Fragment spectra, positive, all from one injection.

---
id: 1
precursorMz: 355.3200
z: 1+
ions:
  55.0549: 13  # C4H7+
  57.0342: 38  # C3H5O+
  57.0706: 100  # C4H9+
  67.0549: 17  # C5H7+
  69.0705: 25  # C5H9+
  71.0862: 74  # C5H11+
  73.0474: 84
  81.0705: 30  # C6H9+
  83.0860: 31  # C6H11+
  85.1017: 49  # C6H13+
  91.0578: 78
  95.0859: 52  # C7H11+
  97.1016: 36  # C7H13+
  103.0757: 6  # C5H11O2+
  109.1014: 26  # C8H13+
  111.1171: 14  # C8H15+
  123.1169: 24  # C9H15+
  137.1323: 10  # C10H17+
  268.9783: 7
  285.0092: 66
  299.2952: 11  # C19H39O2+ (C3H4O lost)
  355.3213: 56  # C22H43O3+ precursor
Ion formula C22H43O3+; adduct and structure open. Class: Glycerolipids. This scan alone may not settle the call. Eluted at 1101 s.

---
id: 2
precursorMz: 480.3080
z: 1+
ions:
  55.0550: 5  # C4H7+
  57.0343: 5  # C3H5O+
  57.0707: 9  # C4H9+
  62.0608: 11  # C2H8NO+
  69.0705: 17  # C5H9+
  71.0863: 5  # C5H11+
  81.0705: 16  # C6H9+
  83.0861: 16  # C6H11+
  85.1019: 5  # C6H13+
  86.0971: 6  # C5H12N+
  95.0859: 21  # C7H11+
  97.1015: 19  # C7H13+
  107.0861: 5  # C8H11+
  109.1016: 9  # C8H13+
  111.1171: 6  # C8H15+
  121.1014: 7  # C9H13+
  135.1167: 9  # C10H15+
  149.1326: 6  # C11H17+
  184.0730: 18  # C9H12O4+•
  247.2416: 5
  308.2956: 6  # C20H38NO+
  339.2892: 100
Ion formula C23H47NO7P+; adduct and structure open. Class: Glycerophospholipids. Eluted at 1103 s.

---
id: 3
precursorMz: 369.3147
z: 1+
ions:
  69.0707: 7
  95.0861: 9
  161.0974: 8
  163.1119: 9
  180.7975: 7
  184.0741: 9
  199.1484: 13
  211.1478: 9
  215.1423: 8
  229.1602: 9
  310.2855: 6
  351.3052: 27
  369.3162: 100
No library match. No confident formula. Neutral losses: H2O to 351.3052. Fragments with one fitting formula: 163.1119 C11H15O+, 95.0861 C7H11+, 69.0707 C5H9+. Eluted at 1104 s.

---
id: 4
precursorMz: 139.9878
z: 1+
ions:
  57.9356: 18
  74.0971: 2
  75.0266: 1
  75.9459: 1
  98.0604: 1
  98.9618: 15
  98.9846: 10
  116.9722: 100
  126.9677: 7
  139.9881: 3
Likely nickel adduct ion: NiC4H6N2+. Eluted at 1104 s.

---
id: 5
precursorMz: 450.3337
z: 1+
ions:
  57.0343: 8  # C3H5O+
  57.0706: 13  # C4H9+
  71.0860: 15  # C5H11+
  86.0967: 9  # C5H12N+
  97.9459: 6
  98.9847: 29  # H4O4P+
  155.0105: 100  # C3H8O5P+
  184.0737: 35  # C5H15NO4P+
  327.7541: 7
Best ion formula, uncertain: C23H49NO5P+. Eluted at 1105 s.

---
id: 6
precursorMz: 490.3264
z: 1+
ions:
  120.9662: 5
  145.9977: 6  # C2H6NNaO3P+
  184.0733: 4
  367.3183: 18  # C21H44NaO3+
  429.2741: 12  # C21H43NaO5P+ (C2H7NO lost)
  447.2847: 100  # C21H45NaO6P+ (C2H5N lost)
  490.3269: 1  # C23H50NNaO6P+ precursor
Probably LPE O-18:0, C23H50NO6P, as [M+Na]+. Eluted at 1106 s.

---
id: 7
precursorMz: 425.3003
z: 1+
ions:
  55.0550: 3
  57.0342: 27  # C3H5O+
  57.0706: 67  # C4H9+
  59.0499: 3
  61.0403: 8
  69.0705: 4
  71.0862: 57  # C5H11+
  75.0447: 100  # C3H7O2+
  81.0705: 1
  83.0861: 7  # C6H11+
  85.1017: 39  # C6H13+
  97.1016: 6  # C7H13+
  98.9846: 80  # H4O4P+
  99.1172: 3
  111.1172: 3
  155.0105: 9  # C3H8O5P+
  159.0510: 1
  173.0208: 7  # C3H10O6P+
  184.0736: 3
Tentatively the lipid LPA O-18:0 (C21H45O6P, [M+H]+). Eluted at 1106 s.

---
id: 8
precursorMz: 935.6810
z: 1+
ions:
  69.0707: 3
  71.0861: 28  # C5H11+
  75.0447: 100  # C3H7O2+
  83.0862: 6  # C6H11+
  85.1017: 22  # C6H13+
  86.0972: 3
  97.1017: 9  # C7H13+
  98.9846: 25  # H4O4P+
  99.1175: 4
  111.1175: 5  # C8H15+
  113.1333: 2
  124.0158: 7  # C2H7NO3P+
  125.1330: 4
  142.0265: 14  # C2H9NO4P+
  155.0106: 21  # C3H8O5P+
  173.0209: 26  # C3H10O6P+
  184.0732: 27  # C5H15NO4P+
  185.0767: 3
  327.3257: 37
  407.2939: 5  # C21H44O5P+
  425.3025: 51  # C23H41N2O5+
  450.3344: 4
Tentatively the lipid LPE O-18:0 (C23H50NO6P, [2M+H]+). Another ion of the same compound would help confirm this. Eluted at 1106 s.

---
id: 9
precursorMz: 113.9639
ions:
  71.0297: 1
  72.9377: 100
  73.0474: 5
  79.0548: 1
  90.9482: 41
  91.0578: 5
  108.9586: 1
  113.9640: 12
Likely iron adduct ion: FeC2H4NO+. Eluted at 1108 s.

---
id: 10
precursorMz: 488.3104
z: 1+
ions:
  64.8929: 1
  86.0971: 2
  97.0264: 3
  120.9664: 15
  145.9980: 13  # C2H6NNaO3P+
  176.9923: 93  # C3H7NaO5P+
  184.0732: 6
  192.8492: 1
  195.0029: 12  # C3H9NaO6P+
  211.2476: 1
  248.9184: 1
  249.2491: 1
  258.0497: 1
  365.3015: 6
  427.2571: 10
  445.2690: 100  # C21H43NaO6P+ (C2H5N lost)
Probably LPE O-18:1, C23H48NO6P, as [M+Na]+. Eluted at 1110 s.

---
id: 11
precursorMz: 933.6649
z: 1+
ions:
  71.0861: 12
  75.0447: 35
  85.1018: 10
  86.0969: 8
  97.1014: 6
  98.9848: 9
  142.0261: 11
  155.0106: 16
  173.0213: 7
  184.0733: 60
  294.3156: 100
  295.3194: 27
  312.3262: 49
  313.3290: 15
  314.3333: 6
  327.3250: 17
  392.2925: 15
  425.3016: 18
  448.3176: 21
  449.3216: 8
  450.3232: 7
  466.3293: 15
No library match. No confident formula. Fragments with one fitting formula: 97.1014 C7H13+, 86.0969 C5H12N+, 85.1018 C6H13+, 75.0447 C3H7O2+, 71.0861 C5H11+. Eluted at 1110 s.

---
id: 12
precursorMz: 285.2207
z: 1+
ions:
  95.0859: 5  # C7H11+
  117.0702: 6  # C9H9+
  129.0698: 6  # C10H9+
  131.0857: 11  # C10H11+
  141.0699: 6  # C11H9+
  145.1013: 7  # C11H13+
  159.1167: 6  # C12H15+
  169.1009: 5  # C13H13+
  171.1169: 7  # C13H15+
  173.1321: 7
  183.1168: 12  # C14H15+
  185.1323: 6  # C14H17+
  187.1477: 6
  197.1325: 7  # C15H17+ (C5H12O lost)
  199.1482: 5  # C15H19+ (C5H10O lost)
  201.1281: 5  # C14H17O+ (C6H12 lost)
  201.1640: 13  # C15H21+ (C5H8O lost)
  211.1485: 5  # C16H19+ (C4H10O lost)
  225.1629: 5
  241.1952: 10  # C18H25+ (C2H4O lost)
  267.2105: 58
  285.2211: 100  # C20H29O+ precursor
Ion formula C20H29O+; adduct and structure open. Class: Fatty Acyls. Eluted at 1111 s.

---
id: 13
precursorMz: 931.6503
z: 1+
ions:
  155.0108: 9  # C3H8O5P+
  184.0733: 36  # C5H15NO4P+
  185.0767: 4
  294.3154: 100
  312.3261: 44  # C20H42NO+
  315.7100: 2
  392.2928: 9  # C20H43NO4P+
  448.3174: 23
  466.3314: 13  # C23H49NO6P+
  643.4531: 2
Best ion formula, uncertain: C46H97N2O12P2+. Eluted at 1111 s.

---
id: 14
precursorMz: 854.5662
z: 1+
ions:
  67.0549: 4  # C5H7+
  71.0736: 2
  79.0547: 5  # C6H7+
  81.0703: 5  # C6H9+
  86.0969: 44  # C5H12N+
  91.0547: 4
  93.0704: 5  # C7H9+
  95.0860: 5  # C7H11+
  105.0701: 2
  107.0859: 2
  109.1014: 2
  119.0855: 3
  121.1012: 3
  123.1169: 2
  133.1013: 3
  146.9818: 100  # C2H5NaO4P+
  184.0733: 83
  185.0768: 3
  457.8777: 2
  459.4912: 2
  649.5157: 6
  671.5014: 19
C48H82NNaO8P+; most likely C48H82NO8P as [M+Na]+. No structure assigned. Class: Glycerophospholipids. This scan alone may not settle the call. Eluted at 1111 s.

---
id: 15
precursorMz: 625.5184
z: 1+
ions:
  55.0550: 22  # C4H7+
  57.0707: 100  # C4H9+
  67.0549: 65  # C5H7+
  69.0706: 27  # C5H9+
  71.0862: 72  # C5H11+
  79.0549: 43  # C6H7+
  81.0704: 75  # C6H9+
  83.0862: 28  # C6H11+
  85.1017: 45  # C6H13+
  91.0546: 64  # C7H7+
  93.0702: 45  # C7H9+
  95.0860: 88  # C7H11+
  97.1017: 26  # C7H13+
  105.0701: 32  # C8H9+
  107.0858: 23  # C8H11+
  109.1013: 30  # C8H13+
  117.0703: 29  # C9H9+
  119.0858: 31  # C9H11+
  131.0857: 40  # C10H11+
  133.1014: 17  # C10H13+
  145.1016: 22  # C11H13+
  341.3057: 30  # C21H41O3+
C41H69O4+; most likely C41H70O5 as [M+H-H2O]+. No structure assigned. Class: Glycerolipids. Eluted at 1112 s.

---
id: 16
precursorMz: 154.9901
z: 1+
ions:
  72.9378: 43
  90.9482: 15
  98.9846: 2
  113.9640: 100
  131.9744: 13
Reads as inorganic or metal-containing ion. Eluted at 1114 s.

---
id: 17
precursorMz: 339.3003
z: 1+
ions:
  55.0551: 4  # C4H7+
  56.0503: 3  # C3H6N+
  57.0344: 5  # C3H5O+
  57.0707: 4  # C4H9+
  61.0403: 3
  67.0547: 7  # C5H7+
  69.0705: 12  # C5H9+
  71.0862: 5  # C5H11+
  81.0705: 5  # C6H9+
  82.0657: 8  # C5H8N+
  83.0861: 11  # C6H11+
  86.0606: 11  # C4H8NO+
  93.0703: 3  # C7H9+
  95.0861: 11  # C7H11+
  97.1017: 8  # C7H13+
  109.1016: 5  # C8H13+
  121.1016: 4  # C9H13+
  252.2687: 9  # C17H34N+ (C3H5NO2 lost)
  264.2689: 5  # C18H34N+ (C2H5NO2 lost)
  296.2946: 45
  321.2902: 13  # C20H37N2O+ (H2O lost)
  339.3004: 100  # C20H39N2O2+ precursor
Ion formula C20H39N2O2+; adduct and structure open. Eluted at 1114 s.

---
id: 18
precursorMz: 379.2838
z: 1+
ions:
  67.0549: 19  # C5H7+
  81.0704: 30  # C6H9+
  93.0703: 18  # C7H9+
  95.0859: 26  # C7H11+
  105.0702: 21  # C8H9+
  107.0858: 17  # C8H11+
  119.0857: 36  # C9H11+
  121.1014: 36  # C9H13+
  131.0855: 18  # C10H11+
  133.1012: 35  # C10H13+
  147.1169: 22  # C11H15+
  161.1325: 21  # C12H17+
  171.1167: 32  # C13H15+
  175.1480: 28  # C13H19+
  185.1324: 28  # C14H17+
  189.1637: 31  # C14H21+
  199.1480: 18  # C15H19+
  203.1795: 63  # C15H23+
  245.2261: 33
  259.2416: 27
  269.2260: 68
  287.2368: 100
Ion formula C23H39O4+; adduct and structure open. Class: Glycerolipids. Eluted at 1114 s.

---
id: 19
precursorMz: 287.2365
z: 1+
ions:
  57.0706: 14  # C4H9+
  71.0861: 11  # C5H11+
  95.0862: 9  # C7H11+
  105.0702: 28  # C8H9+
  117.0702: 9  # C9H9+
  119.0858: 11  # C9H11+
  131.0854: 24  # C10H11+
  133.1012: 11  # C10H13+
  145.1012: 13  # C11H13+
  147.1167: 8  # C11H15+
  157.1012: 20  # C12H13+
  161.0960: 12  # C11H13O+
  171.1172: 23  # C13H15+
  175.1120: 9  # C12H15O+
  185.1330: 11  # C14H17+
  189.1642: 9  # C14H21+ (C6H10O lost)
  199.1486: 10  # C15H19+ (C5H12O lost)
  203.1797: 24  # C15H23+ (C5H8O lost)
  213.1643: 11  # C16H21+ (C4H10O lost)
  243.2103: 12
  269.2261: 67
  287.2368: 100  # C20H31O+ precursor
Ion formula C20H31O+; adduct and structure open. Eluted at 1115 s.

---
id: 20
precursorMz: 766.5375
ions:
  57.0706: 56  # C4H9+
  67.0549: 37  # C5H7+
  69.0706: 17  # C5H9+
  71.0862: 47  # C5H11+
  79.0548: 31  # C6H7+
  81.0704: 48  # C6H9+
  83.0860: 21  # C6H11+
  85.1017: 35  # C6H13+
  91.0548: 32  # C7H7+
  93.0703: 29  # C7H9+
  95.0860: 61  # C7H11+
  97.1016: 22  # C7H13+
  105.0703: 20  # C8H9+
  109.1015: 31  # C8H13+
  117.0701: 22  # C9H9+
  119.0858: 21  # C9H11+
  123.1167: 15  # C9H15+
  131.0856: 32  # C10H11+
  145.1013: 18  # C11H13+
  184.0733: 62  # C5H15NO4P+
  341.3050: 100
  625.5187: 15
Ion formula C43H77NO8P+; adduct and structure open. Class: Glycerophospholipids. Eluted at 1118 s.

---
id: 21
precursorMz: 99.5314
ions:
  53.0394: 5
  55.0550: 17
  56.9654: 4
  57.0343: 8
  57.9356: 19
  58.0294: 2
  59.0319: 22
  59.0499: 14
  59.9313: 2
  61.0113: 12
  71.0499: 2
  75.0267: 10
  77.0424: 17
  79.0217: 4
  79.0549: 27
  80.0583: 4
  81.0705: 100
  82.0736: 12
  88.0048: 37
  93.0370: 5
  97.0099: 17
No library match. No confident formula. Eluted at 1119 s.

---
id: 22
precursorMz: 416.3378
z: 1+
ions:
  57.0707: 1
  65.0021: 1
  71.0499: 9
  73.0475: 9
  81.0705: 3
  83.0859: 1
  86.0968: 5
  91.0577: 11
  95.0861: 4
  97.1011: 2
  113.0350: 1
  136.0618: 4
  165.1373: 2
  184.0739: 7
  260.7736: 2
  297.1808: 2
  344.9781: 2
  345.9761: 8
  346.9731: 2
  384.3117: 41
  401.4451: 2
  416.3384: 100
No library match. Ranked ion formulas (unconfirmed): C23H46NO5+ (score 0.27, explains 49%). Fragments with one fitting formula: 136.0618 C5H6N5+, 95.0861 C7H11+, 86.0968 C5H12N+, 81.0705 C6H9+, 71.0499 C4H7O+. Eluted at 1119 s.

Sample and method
Organism: Caenorhabditis elegans
MS platform: Q Exactive HF
Run details: material: worm body (endo-metabolome); genotype: wild type (N2); method: MS2 acquisition: top5
Title: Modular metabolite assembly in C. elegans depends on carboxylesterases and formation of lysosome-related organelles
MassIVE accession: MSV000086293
